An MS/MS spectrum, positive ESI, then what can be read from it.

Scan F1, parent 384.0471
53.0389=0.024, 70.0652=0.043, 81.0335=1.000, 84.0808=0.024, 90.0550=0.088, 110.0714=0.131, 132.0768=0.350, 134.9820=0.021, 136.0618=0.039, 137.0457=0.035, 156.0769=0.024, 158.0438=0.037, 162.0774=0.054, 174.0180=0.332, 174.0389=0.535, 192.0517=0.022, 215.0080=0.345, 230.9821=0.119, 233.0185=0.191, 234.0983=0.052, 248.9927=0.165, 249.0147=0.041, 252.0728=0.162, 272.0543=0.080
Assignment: By mass alone: 162.0774 C7H8N5+, 110.0714 C5H8N3+, 90.0550 C3H8NO2+, 81.0335 C5H5O+. Tentative formulas, best first: C11H16KN5O6P+, score 0.18. Elutes at 0.5 min.

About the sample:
Species: Mus musculus
Mass spectrometer: Q Exactive
Study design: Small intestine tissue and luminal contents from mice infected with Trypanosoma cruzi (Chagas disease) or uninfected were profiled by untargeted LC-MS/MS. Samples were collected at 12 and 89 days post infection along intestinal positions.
Health: Chagas disease
Setting: jejunum
Distance from anus: 35 cm
Treatment: Trypanosoma cruzi infection
Time: 12 days post infection
Method: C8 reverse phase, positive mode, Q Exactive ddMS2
Material: small intestine tissue
Dataset: Mice GIMap Small-Intestine Positive
